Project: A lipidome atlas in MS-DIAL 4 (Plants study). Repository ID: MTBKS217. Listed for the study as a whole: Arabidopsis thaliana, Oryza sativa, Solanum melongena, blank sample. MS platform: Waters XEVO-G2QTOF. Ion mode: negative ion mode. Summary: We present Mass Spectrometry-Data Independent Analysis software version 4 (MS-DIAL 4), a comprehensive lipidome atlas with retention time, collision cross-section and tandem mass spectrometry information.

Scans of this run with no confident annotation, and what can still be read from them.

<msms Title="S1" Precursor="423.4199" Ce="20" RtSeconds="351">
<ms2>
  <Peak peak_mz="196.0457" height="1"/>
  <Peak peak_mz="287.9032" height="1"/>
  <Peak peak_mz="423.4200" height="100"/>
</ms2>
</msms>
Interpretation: Best ion formula, uncertain: C28H55O2-. This scan alone may not settle the call.

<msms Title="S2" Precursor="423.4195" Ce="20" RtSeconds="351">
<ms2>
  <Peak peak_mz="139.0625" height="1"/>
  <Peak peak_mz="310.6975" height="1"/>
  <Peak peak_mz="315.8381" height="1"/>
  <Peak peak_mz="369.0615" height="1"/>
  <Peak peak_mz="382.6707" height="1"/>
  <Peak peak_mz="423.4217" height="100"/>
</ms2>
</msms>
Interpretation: Best ion formula, uncertain: C28H55O2-. This scan alone may not settle the call.

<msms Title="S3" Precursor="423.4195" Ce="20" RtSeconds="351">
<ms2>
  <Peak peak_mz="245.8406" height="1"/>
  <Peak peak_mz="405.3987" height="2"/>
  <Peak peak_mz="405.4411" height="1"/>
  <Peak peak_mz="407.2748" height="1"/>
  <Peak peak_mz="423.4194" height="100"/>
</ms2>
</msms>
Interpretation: Best ion formula, uncertain: C28H55O2-.

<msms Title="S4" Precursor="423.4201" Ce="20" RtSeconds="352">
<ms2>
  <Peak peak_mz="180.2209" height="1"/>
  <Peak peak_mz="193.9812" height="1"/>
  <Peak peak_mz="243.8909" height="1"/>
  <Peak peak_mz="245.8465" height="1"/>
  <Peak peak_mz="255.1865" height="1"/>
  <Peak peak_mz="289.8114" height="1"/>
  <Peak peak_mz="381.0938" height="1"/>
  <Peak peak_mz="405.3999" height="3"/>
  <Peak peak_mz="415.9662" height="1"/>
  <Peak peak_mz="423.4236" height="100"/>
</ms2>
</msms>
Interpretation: Best ion formula, uncertain: C28H55O2-. This scan alone may not settle the call.

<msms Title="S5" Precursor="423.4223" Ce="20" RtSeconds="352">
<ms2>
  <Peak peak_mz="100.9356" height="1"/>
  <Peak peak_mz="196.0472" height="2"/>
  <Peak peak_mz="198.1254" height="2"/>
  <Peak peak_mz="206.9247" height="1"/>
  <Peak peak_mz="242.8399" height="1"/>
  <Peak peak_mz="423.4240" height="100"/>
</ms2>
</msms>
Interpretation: Best ion formula, uncertain: C28H55O2-. This scan alone may not settle the call.

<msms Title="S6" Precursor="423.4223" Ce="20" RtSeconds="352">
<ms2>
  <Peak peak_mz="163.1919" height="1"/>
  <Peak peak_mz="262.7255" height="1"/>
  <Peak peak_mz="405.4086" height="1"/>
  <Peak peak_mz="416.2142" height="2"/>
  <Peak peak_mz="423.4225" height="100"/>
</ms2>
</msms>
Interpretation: Best ion formula, uncertain: C28H55O2-.

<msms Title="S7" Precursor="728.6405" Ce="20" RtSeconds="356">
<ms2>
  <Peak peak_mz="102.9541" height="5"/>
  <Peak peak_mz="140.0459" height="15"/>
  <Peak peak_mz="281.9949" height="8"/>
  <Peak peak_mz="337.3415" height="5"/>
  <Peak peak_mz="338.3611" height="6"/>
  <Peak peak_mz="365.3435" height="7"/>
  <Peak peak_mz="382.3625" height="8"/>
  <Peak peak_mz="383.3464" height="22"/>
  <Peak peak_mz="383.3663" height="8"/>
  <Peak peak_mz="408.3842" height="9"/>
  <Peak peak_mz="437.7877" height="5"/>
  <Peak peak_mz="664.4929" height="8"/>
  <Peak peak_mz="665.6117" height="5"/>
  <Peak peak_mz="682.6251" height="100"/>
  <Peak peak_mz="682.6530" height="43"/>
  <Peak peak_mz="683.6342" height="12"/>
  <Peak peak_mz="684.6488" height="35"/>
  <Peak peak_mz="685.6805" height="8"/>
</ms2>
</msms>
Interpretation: The ion is C43H86NO7-.

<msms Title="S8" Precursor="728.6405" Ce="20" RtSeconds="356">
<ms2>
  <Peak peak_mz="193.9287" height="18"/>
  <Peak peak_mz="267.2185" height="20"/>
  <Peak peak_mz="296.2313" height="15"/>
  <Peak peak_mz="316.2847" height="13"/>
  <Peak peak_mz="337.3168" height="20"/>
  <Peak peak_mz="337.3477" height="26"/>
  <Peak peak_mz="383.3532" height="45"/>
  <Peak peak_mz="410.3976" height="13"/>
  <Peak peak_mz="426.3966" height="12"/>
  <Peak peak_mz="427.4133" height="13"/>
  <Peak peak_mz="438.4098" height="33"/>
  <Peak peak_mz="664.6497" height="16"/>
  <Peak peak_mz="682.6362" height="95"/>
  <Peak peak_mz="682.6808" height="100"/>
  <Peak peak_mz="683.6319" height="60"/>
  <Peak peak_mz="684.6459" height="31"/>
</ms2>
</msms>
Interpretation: The ion is C43H86NO7-. Class: Sphingolipids.
Peaks: 316.2847 C18H38NO3-; 337.3477 C23H45O-; 383.3532 C24H47O3-; 410.3976 C26H52NO2-; 426.3966 C26H52NO3-; 427.4133 C27H55O3-; 682.6362 C42H84NO5-; 684.6459 C42H86NO5-

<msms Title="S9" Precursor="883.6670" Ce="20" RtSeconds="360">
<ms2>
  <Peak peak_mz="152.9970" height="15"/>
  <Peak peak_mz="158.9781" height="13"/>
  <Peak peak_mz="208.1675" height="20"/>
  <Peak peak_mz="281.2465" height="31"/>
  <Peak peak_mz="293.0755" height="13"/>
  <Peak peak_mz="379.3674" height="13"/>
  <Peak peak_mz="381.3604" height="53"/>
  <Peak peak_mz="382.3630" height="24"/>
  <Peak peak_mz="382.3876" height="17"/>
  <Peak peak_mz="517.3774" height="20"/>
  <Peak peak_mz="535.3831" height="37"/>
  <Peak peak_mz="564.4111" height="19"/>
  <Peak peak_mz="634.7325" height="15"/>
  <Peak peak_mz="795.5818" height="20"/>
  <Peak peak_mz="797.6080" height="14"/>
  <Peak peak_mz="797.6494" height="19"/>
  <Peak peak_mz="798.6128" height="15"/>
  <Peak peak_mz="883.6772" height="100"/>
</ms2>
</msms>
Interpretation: Best ion formula, uncertain: C54H91O9-. This scan alone may not settle the call.

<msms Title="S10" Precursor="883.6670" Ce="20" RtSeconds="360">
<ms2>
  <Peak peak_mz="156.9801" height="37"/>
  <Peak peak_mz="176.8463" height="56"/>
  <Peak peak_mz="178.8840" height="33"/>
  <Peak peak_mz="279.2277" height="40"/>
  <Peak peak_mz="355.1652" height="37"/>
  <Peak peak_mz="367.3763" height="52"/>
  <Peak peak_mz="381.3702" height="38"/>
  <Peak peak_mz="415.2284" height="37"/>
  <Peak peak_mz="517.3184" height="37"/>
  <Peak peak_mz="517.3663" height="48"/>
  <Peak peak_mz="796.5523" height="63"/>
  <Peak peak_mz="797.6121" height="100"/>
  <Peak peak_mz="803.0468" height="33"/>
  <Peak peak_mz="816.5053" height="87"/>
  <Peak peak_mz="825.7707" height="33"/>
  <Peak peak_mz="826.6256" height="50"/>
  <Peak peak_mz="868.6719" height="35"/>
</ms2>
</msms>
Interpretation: Best ion formula, uncertain: C54H91O9-. This scan alone may not settle the call.

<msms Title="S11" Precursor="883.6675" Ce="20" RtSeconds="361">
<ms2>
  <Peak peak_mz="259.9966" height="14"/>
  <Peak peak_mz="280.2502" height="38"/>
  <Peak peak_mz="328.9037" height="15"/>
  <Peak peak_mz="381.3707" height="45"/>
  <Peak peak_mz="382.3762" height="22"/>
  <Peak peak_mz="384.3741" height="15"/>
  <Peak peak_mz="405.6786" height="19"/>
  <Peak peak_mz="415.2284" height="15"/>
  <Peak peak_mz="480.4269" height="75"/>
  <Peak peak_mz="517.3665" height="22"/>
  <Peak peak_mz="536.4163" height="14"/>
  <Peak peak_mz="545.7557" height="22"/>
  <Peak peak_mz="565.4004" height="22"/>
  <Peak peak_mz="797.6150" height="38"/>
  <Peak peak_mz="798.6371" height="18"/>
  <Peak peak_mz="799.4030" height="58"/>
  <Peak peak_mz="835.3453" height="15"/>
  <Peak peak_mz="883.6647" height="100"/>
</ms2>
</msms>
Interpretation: Best ion formula, uncertain: C54H91O9-. This scan alone may not settle the call. Much of the strong signal is not assigned to this ion.

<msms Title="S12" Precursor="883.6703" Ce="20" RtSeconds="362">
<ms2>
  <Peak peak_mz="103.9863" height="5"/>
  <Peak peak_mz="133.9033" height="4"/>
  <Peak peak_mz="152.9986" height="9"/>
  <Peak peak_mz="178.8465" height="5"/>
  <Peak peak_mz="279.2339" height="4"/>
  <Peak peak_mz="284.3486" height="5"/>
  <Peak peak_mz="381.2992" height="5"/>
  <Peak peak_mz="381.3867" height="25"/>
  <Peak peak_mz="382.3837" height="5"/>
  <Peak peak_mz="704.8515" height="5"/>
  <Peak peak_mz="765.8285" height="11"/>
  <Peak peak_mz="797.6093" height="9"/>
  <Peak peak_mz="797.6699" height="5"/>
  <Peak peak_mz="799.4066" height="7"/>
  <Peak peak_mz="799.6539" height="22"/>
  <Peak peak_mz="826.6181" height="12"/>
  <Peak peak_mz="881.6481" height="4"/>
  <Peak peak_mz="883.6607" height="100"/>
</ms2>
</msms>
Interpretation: Best ion formula, uncertain: C54H91O9-. This scan alone may not settle the call.

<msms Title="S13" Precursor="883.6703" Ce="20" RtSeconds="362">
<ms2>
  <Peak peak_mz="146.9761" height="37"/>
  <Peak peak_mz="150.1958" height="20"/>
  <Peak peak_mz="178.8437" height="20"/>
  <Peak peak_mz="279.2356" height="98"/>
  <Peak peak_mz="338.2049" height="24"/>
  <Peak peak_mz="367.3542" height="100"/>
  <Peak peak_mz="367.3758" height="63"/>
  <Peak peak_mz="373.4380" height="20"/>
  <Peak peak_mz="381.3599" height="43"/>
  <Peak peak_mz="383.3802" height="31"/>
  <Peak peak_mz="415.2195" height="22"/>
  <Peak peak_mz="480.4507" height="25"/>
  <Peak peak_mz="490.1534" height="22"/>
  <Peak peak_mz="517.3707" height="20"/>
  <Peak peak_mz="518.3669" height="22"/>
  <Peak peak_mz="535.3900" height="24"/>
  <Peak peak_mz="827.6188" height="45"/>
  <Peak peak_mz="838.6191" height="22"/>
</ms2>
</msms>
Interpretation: Best ion formula, uncertain: C54H91O9-. This scan alone may not settle the call. Much of the strong signal is not assigned to this ion.

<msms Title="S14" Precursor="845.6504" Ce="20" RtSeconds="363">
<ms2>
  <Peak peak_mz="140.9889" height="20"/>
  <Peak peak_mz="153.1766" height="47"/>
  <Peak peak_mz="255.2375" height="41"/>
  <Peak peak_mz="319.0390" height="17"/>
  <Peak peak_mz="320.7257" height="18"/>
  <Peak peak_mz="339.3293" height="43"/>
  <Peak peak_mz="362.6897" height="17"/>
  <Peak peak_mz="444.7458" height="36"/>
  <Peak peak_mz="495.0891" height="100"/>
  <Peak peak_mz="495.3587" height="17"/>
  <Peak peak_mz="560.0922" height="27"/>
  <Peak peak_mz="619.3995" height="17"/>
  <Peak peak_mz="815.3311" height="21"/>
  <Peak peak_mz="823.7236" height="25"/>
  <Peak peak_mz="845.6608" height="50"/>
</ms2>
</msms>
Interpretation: Best ion formula, uncertain: C51H89O9-. This scan alone may not settle the call. Much of the strong signal is not assigned to this ion.

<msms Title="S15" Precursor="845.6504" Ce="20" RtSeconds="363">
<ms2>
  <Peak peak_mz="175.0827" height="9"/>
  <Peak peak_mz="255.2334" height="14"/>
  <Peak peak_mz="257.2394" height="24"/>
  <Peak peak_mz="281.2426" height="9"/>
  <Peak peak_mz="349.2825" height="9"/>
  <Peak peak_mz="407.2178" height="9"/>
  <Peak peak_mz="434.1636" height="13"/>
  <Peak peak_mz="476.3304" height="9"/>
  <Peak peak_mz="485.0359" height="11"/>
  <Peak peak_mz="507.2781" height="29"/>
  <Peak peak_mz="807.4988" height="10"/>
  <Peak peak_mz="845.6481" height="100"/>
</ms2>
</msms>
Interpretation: Best ion formula, uncertain: C51H89O9-. This scan alone may not settle the call.

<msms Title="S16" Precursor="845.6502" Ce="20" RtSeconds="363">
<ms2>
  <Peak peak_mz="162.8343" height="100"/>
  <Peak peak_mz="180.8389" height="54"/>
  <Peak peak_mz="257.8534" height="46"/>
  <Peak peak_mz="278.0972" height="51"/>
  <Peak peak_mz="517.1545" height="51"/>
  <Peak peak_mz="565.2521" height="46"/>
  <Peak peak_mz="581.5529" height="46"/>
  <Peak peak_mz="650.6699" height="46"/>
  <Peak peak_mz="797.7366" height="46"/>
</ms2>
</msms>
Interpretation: Best ion formula, uncertain: C51H89O9-. This scan alone may not settle the call.

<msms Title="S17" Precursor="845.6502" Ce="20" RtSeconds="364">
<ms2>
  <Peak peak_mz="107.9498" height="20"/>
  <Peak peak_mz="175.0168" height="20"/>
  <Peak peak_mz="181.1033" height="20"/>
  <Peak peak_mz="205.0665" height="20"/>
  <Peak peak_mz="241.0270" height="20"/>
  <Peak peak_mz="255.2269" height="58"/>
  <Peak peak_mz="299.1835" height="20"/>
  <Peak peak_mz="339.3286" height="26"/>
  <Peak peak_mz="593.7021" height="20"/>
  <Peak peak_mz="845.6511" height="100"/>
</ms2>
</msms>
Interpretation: Best ion formula, uncertain: C51H89O9-. This scan alone may not settle the call.

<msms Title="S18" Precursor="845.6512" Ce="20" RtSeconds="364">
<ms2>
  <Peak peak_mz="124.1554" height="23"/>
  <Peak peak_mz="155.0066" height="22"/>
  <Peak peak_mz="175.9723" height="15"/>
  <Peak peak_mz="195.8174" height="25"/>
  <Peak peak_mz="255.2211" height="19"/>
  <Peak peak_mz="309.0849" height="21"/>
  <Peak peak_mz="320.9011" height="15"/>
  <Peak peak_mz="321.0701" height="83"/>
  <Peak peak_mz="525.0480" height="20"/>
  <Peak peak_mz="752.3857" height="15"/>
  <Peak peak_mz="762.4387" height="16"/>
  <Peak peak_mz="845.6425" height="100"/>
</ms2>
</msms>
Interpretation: Best ion formula, uncertain: C51H89O9-. This scan alone may not settle the call. Much of the strong signal is not assigned to this ion.

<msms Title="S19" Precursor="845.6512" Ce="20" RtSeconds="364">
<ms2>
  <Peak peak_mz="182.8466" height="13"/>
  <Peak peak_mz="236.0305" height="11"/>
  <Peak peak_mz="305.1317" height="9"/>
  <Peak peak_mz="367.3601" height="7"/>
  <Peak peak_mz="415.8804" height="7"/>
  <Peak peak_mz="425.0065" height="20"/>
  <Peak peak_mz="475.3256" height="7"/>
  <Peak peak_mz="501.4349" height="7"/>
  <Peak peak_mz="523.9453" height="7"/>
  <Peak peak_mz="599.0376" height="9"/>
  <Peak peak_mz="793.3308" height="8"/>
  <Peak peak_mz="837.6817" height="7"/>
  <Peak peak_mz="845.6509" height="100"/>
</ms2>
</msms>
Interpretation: Best ion formula, uncertain: C51H89O9-. This scan alone may not settle the call.

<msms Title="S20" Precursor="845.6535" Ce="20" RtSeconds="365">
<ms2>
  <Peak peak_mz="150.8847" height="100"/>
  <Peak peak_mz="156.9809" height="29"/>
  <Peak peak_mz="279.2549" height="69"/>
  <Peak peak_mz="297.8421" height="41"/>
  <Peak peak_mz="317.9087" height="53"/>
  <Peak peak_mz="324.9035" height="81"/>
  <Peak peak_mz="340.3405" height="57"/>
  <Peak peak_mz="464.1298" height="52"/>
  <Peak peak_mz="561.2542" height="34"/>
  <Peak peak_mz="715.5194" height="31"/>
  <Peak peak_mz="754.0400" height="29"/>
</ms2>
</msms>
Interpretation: Best ion formula, uncertain: C51H89O9-. This scan alone may not settle the call. Much of the strong signal is not assigned to this ion.

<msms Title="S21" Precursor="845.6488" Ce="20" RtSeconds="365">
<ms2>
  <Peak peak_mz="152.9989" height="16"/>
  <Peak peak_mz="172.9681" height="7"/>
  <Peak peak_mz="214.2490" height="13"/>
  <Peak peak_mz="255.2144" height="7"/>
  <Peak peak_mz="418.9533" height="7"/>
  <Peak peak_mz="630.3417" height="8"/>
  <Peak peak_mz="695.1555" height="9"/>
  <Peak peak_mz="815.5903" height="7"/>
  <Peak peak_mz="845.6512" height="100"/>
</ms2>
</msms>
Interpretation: Best ion formula, uncertain: C51H89O9-. This scan alone may not settle the call.

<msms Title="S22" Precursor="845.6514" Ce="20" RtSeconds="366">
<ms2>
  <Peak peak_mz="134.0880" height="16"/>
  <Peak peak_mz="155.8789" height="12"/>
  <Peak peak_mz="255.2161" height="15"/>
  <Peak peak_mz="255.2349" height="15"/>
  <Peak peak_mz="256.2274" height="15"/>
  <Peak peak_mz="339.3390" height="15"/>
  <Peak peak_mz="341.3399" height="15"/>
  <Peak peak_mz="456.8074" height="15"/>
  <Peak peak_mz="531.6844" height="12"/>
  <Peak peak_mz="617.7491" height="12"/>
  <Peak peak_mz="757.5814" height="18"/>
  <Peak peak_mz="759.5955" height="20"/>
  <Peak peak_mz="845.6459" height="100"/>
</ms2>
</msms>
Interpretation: Best ion formula, uncertain: C51H89O9-. This scan alone may not settle the call.

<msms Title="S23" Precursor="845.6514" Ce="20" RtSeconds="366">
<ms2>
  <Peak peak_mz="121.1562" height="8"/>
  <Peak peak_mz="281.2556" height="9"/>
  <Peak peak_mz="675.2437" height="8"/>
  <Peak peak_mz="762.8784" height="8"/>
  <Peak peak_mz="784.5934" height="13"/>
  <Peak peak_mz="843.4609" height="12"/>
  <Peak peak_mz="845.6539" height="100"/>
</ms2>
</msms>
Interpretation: Best ion formula, uncertain: C51H89O9-. This scan alone may not settle the call.

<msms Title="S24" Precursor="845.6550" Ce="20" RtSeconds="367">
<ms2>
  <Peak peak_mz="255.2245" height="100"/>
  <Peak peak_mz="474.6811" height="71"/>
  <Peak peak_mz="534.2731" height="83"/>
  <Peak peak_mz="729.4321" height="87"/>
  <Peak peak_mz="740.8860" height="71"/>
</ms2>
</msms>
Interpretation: Best ion formula, uncertain: C51H89O9-. This scan alone may not settle the call.

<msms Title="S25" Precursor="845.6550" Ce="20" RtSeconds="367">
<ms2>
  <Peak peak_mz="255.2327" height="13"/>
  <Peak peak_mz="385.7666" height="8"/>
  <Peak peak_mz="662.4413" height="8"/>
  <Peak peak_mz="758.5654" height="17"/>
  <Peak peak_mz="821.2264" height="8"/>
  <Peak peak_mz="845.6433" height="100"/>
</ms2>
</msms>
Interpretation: Likely CCCCCCCCCCCCCCCC(=O)OCC1OC(OC2CCC3(C)C(=CCC4C3CCC3(C)C(C(C)CCC(C)C(C)C)CCC43)C2)C(O)C(O)C1O or a close isomer (C50H88O7, [M+HCOO]-). This scan alone may not settle the call.
Possible structures (probability): CCCCCCCCCCCCCCCC(=O)OCC1OC(OC2CCC3(C)C(=CCC4C3CCC3(C)C(C(C)CCC(C)C(C)C)CCC43)C2)C(O)C(O)C1O as [M+HCOO]-: 0.25; CCCCCCCCCCCCCC(=O)OCC1OC(OC2CCC3(C)C(=CCC4C3CCC3(C)C(C(C)CCC(CC)C(C)C)CCC43)C2)C(O)C(O)C1O as [M+CH3COO]-: 0.05; BBGL-I, CCCCCCCCCCCCCCCC(=O)OCC1OC(OC2CCC3(C)C(=CCC4C3CCC3(C)C(C(C)CCCC(C)C)CCC43)C2)C(O)C(O)C1O as [M+CH3COO]-: 0.03; other: 0.67
Peaks: 255.2327 C16H31O2-; 845.6433 precursor
